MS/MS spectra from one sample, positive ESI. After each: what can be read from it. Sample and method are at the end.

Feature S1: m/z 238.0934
178.0716	100	C7H8N5O+ (C2H4O2 lost)
206.0661	10	C8H8N5O2+ (CH4O lost)
220.0955	5
238.0896	41
Call: Tentative composition C9H12N5O3+. (p = 0.67). Retention time: 1.9 min.
Structure candidates for C9H11N5O3 [M+H]+, most likely first: COC(=O)C(C)Nc1nc2nc[nH]c2c(=O)[nH]1 (in silico), p=0.14 | other, p=0.86

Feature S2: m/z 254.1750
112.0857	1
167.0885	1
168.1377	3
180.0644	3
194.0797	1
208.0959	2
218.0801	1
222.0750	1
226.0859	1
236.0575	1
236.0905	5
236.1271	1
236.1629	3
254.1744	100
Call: Tentative composition C14H24NO3+. This spectrum alone may not be enough to confirm it. Retention time: 1.9 min.

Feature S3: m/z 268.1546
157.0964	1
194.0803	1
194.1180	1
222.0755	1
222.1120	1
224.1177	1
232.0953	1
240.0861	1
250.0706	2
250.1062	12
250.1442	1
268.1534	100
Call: Tentative composition C14H22NO4+. Another ion of the same compound would help confirm this. Retention time: 1.5 min.

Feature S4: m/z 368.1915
84.0801	13	C5H10N+
86.0958	18	C5H12N+
116.0701	24	C5H10NO2+
129.1016	18
206.1380	16	C9H20NO4+ (C6H10O5 lost)
230.1384	17	C11H20NO4+ (C4H10O5 lost)
284.1481	100	C14H22NO5+ (CH8O4 lost)
304.0793	22
322.0868	18
332.0743	14
332.1696	94	C15H26NO7+ (2 H2O lost)
350.0851	43
350.1256	27
350.1801	51	C15H28NO8+ (H2O lost)
Call: Likely formula C15H29NO9 ([M+H]+, ion C15H30NO9+). (p = 0.80). Retention time: 1.2 min.

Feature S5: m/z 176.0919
84.0439	45	C4H6NO+ (C3H8O3 lost)
116.0701	91	C5H10NO2+ (C2H4O2 lost)
144.0650	100	C6H10NO3+ (CH4O lost)
158.0805	17	C7H12NO3+ (H2O lost)
159.0647	23	C7H11O4+ (NH3 lost)
176.0919	49	C7H14NO4+ (precursor)
Call: [M+H]+ of C7H13NO4; best candidate, uncertain: dimethyl 2-aminopentanedioate, COC(=O)CCC(N)C(=O)OC. (p = 0.69). Retention time: 0.9 min.
Structure candidates for C7H13NO4 [M+H]+, most likely first: dimethyl 2-aminopentanedioate, COC(=O)CCC(N)C(=O)OC, p=0.69 | other, p=0.31

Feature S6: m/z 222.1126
103.0383	6	C4H7O3+ (C8H9N lost)
120.0803	3	C8H10N+ (C4H6O3 lost)
136.0612	3
176.0698	3	C10H10NO2+ (C2H6O lost)
176.1058	5	C11H14NO+ (CH2O2 lost)
180.1109	3
194.0574	3
194.0806	5	C10H12NO3+ (C2H4 lost)
194.1157	3
204.0647	6
204.0839	2
204.0981	7
204.1383	3
222.1110	100	C12H16NO3+ (precursor)
Call: Ion formula C12H16NO3+; adduct and structure open. (p = 1.00). Retention time: 1.7 min.
Structure candidates for C12H15NO3 [M+H]+, most likely first: 3-phenyl-2-(propanoylamino)propanoic acid, CCC(=O)NC(Cc1ccccc1)C(=O)O, p=0.18 | other, p=0.82

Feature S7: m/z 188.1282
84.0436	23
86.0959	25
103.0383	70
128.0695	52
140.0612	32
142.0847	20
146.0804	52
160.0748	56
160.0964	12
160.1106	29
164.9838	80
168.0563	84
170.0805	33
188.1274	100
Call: Tentative composition C9H18NO3+. Retention time: 1.0 min.

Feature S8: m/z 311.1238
86.0962	3	C5H12N+
130.0493	15	C5H8NO3+ (C9H11NO3 lost)
146.0596	17	C9H8NO+ (C5H11NO5 lost)
148.0595	5	C5H10NO4+ (C9H9NO2 lost)
249.1235	4
251.1025	3	C12H15N2O4+ (C2H4O2 lost)
265.0839	3
265.1183	9
275.1018	5	C14H15N2O4+ (2 H2O lost)
293.0787	3
293.1131	25
293.1508	4
294.0950	5	C14H16NO6+ (NH3 lost)
311.1240	100	C14H19N2O6+ (precursor)
Call: Likely formula C14H18N2O6 ([M+H]+, ion C14H19N2O6+). Likely class: Carboxylic acids and derivatives. (p = 0.85). Retention time: 1.1 min.

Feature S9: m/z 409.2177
86.0960	34	C5H12N+
159.0653	6	C7H11O4+
176.0914	9	C7H14NO4+
186.0762	8	C8H12NO4+
197.1281	7	C10H17N2O2+
204.0862	41	C8H14NO5+
225.1231	11
278.1230	64	C11H20NO7+ (C6H13NO2 lost)
289.1748	8	C13H25N2O5+ (C4H8O4 lost)
296.1334	100	C11H22NO8+ (C6H11NO lost)
299.1601	8
363.1196	11
391.1111	18
391.2088	10
Call: Likely formula C17H32N2O9 ([M+H]+, ion C17H33N2O9+). Likely class: Carboxylic acids and derivatives. (p = 0.88). Retention time: 1.4 min.
Structure candidates for C17H32N2O9 [M+H]+, most likely first: CCC(C)C(N)C(=O)NC(CCC(=O)OCC(O)CO)C(=O)OCC(O)CO (in silico), p=0.09 | CC(C)CC(N)C(=O)NC(CCC(=O)OCC(O)CO)C(=O)OCC(O)CO (in silico), p=0.06 | other, p=0.85

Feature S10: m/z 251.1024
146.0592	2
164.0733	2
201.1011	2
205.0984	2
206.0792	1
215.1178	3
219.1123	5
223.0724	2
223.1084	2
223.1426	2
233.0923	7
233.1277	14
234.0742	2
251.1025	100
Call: Ion formula C12H15N2O4+; adduct and structure open. A better scan would help confirm this. Retention time: 1.9 min.

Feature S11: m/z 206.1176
146.0593	1	C9H8NO+ (C3H8O lost)
160.0749	1	C10H10NO+ (C2H6O lost)
160.0858	1
160.1111	1	C11H14N+ (CH2O2 lost)
162.0904	1	C10H12NO+ (C2H4O lost)
164.0702	1	C9H10NO2+ (C3H6 lost)
178.0495	1
178.0717	3
178.0857	2	C10H12NO2+ (C2H4 lost)
178.1215	1	C11H16NO+ (CO lost)
180.0647	1
188.0687	1
188.1057	2	C12H14NO+ (H2O lost)
206.1165	100	C12H16NO2+ (precursor)
Call: Ion formula C12H16NO2+; adduct and structure open. (p = 0.98). Retention time: 1.9 min.

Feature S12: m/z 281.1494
193.1327	1	C11H17N2O+ (C3H4O3 lost)
207.1125	2	C11H15N2O2+ (C3H6O2 lost)
219.1480	1	C13H19N2O+ (CH2O3 lost)
235.1076	2	C12H15N2O3+ (C2H6O lost)
235.1423	1	C13H19N2O2+ (CH2O2 lost)
236.0908	1	C12H14NO4+ (C2H7N lost)
237.1217	3	C12H17N2O3+ (C2H4O lost)
245.1272	3	C14H17N2O2+ (2 H2O lost)
253.1181	1	C12H17N2O4+ (C2H4 lost)
263.0651	1
263.1023	5
263.1378	11	C14H19N2O3+ (H2O lost)
264.0840	1
281.1479	100	C14H21N2O4+ (precursor)
Call: Ion formula C14H21N2O4+; adduct and structure open. A better scan would help confirm this. (p = 0.95). Retention time: 1.9 min.

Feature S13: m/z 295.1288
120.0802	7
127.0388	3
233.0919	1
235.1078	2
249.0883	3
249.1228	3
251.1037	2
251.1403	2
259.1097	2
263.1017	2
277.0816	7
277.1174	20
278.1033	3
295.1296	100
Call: Losses from the precursor: H2O to 277.1174, CH2O2 to 249.1228. Fragments with one fitting formula: 127.0388 C6H7O3+, 120.0802 C8H10N+. Possible markers: 120.0802 (phenylalanine immonium). Retention time: 1.4 min.

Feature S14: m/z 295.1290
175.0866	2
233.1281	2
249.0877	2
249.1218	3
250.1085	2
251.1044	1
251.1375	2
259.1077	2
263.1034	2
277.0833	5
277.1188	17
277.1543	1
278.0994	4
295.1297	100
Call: Losses from the precursor: 2 H2O to 259.1077, CO2 to 251.1375, CH2O2 to 249.1218. Retention time: 1.8 min.

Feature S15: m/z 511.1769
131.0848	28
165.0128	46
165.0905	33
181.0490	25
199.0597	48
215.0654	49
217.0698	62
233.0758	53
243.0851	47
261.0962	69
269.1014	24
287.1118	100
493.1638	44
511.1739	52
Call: Losses from the precursor: H2O to 493.1638. Fragments with one fitting formula: 165.0905 C10H13O2+, 131.0848 C10H11+. Retention time: 1.3 min.

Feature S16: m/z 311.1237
248.0919	4
249.1239	4
251.1041	6
265.0860	4
265.1182	11	C13H17N2O4+ (CH2O2 lost)
267.1329	5	C13H19N2O4+ (CO2 lost)
275.1024	5	C14H15N2O4+ (2 H2O lost)
276.0864	4	C14H14NO5+ (H2O + NH3 lost)
279.0973	5	C13H15N2O5+ (CH4O lost)
293.0773	6
293.1128	37	C14H17N2O5+ (H2O lost)
293.1601	24
294.0954	7	C14H16NO6+ (NH3 lost)
311.1239	100	C14H19N2O6+ (precursor)
Call: Tentatively NC(=O)CCC(NC(Cc1ccc(O)cc1)C(=O)O)C(=O)O or a related isomer (C14H18N2O6, [M+H]+). (p = 0.53). Retention time: 1.5 min.
Structure candidates for C14H18N2O6 [M+H]+, most likely first: NC(=O)CCC(NC(Cc1ccc(O)cc1)C(=O)O)C(=O)O, p=0.36 | Glutamyltyrosine, NC(CCC(=O)NC(Cc1ccc(O)cc1)C(=O)O)C(=O)O, p=0.03 | other, p=0.61

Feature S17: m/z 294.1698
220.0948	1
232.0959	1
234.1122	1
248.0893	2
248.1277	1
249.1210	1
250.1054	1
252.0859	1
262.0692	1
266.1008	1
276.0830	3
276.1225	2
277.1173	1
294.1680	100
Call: Likely metal adduct ion. A better scan would help confirm this. (p = 0.70). Retention time: 1.6 min.

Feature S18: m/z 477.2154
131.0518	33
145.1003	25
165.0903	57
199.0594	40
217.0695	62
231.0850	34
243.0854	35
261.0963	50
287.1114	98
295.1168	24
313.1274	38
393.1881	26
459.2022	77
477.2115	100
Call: Losses from the precursor: H2O to 459.2022. Fragments with one fitting formula: 145.1003 C11H13+. Candidate ion formulas, none certain: C22H37O9S+ 0.30. Retention time: 0.9 min.

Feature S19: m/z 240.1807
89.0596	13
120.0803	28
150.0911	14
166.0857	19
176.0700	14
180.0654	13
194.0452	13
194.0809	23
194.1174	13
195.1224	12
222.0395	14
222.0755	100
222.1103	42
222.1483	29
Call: Ion formula C10H26NO5+; adduct and structure open. A better scan would help confirm this. Retention time: 1.4 min.

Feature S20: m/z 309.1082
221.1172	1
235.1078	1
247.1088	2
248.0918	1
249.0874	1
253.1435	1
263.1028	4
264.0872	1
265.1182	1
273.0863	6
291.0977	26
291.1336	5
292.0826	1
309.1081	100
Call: Ion formula C14H17N2O6+; adduct and structure open. A better scan would help confirm this. Retention time: 1.2 min.

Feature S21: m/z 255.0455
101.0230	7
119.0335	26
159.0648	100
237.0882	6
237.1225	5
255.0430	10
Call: Fragments with one fitting formula: 159.0648 C7H11O4+, 119.0335 C4H7O4+, 101.0230 C4H5O3+. Retention time: 1.2 min.

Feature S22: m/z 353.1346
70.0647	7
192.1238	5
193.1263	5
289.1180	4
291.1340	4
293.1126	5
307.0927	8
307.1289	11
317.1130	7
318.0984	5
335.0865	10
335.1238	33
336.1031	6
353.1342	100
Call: Tentative composition C16H21N2O7+. A better scan would help confirm this. Retention time: 1.5 min.

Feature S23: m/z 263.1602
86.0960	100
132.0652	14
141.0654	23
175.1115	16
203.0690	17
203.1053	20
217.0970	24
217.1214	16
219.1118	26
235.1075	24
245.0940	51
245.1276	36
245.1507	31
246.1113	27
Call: Tentative composition C11H23N2O5+. Retention time: 1.0 min.

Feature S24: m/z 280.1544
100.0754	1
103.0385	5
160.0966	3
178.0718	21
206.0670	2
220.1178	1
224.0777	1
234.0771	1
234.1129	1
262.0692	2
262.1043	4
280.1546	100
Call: Tentative composition C15H22NO4+. A better scan would help confirm this. Retention time: 1.2 min.

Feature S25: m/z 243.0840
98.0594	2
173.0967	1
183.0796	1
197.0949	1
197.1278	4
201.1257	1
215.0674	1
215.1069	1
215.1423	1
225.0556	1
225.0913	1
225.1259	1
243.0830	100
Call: Tentative composition C9H16NaO6+. Another ion of the same compound would help confirm this. Retention time: 1.3 min.

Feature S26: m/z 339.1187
275.1006	6	C14H15N2O4+ (CH2O2 + H2O lost)
276.0871	5
277.1183	8
278.1010	5	C14H16NO5+ (CH3NO2 lost)
279.0964	6	C13H15N2O5+ (C2H4O2 lost)
293.1120	18	C14H17N2O5+ (CH2O2 lost)
294.0968	6	C14H16NO6+ (CH3NO lost)
303.0958	7	C15H15N2O5+ (2 H2O lost)
304.0812	4	C15H14NO6+ (H2O + NH3 lost)
321.1074	43	C15H17N2O6+ (H2O lost)
321.1444	23
322.0909	11	C15H16NO7+ (NH3 lost)
322.1282	5
339.1174	100	C15H19N2O7+ (precursor)
Call: Likely formula C15H18N2O7 ([M+H]+, ion C15H19N2O7+). (p = 0.86). Retention time: 1.6 min.

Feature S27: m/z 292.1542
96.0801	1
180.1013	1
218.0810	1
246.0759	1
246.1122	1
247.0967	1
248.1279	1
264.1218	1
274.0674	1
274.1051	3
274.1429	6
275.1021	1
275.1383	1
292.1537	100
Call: Tentative composition C16H22NO4+. Retention time: 1.9 min.

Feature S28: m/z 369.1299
120.0803	16	C8H10N+
130.0491	5	C5H8NO3+
204.0855	8	C8H14NO5+ (C8H7NO3 lost)
222.0962	10	C8H16NO6+ (C8H5NO2 lost)
305.1140	8
307.1272	6	C15H19N2O5+ (CH2O3 lost)
309.1058	6	C14H17N2O6+ (C2H4O2 lost)
319.0921	11	C15H15N2O6+ (CH6O2 lost)
323.1239	11
333.1087	15
337.1028	11	C15H17N2O7+ (CH4O lost)
351.1177	98	C16H19N2O7+ (H2O lost)
351.1553	8
369.1273	100	C16H21N2O8+ (precursor)
Call: Likely formula C16H20N2O8 ([M+H]+, ion C16H21N2O8+). (p = 0.82). Retention time: 1.7 min.

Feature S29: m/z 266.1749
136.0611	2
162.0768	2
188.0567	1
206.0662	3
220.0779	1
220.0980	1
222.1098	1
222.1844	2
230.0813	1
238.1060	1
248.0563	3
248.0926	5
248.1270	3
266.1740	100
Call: Tentative composition C15H24NO3+. A better scan would help confirm this. Retention time: 1.9 min.

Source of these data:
Source given for the study: environmental samples
Mass spectrometer: LTQ Orbitrap Elite
This injection: latitude and longitude as deposited: 32.87 N, 117.26 W; setting: pier ocean water; material: seawater or river water; method: LC-MS/MS positive mode, LTQ Orbitrap Elite; extract: PPL solid-phase extraction
Project: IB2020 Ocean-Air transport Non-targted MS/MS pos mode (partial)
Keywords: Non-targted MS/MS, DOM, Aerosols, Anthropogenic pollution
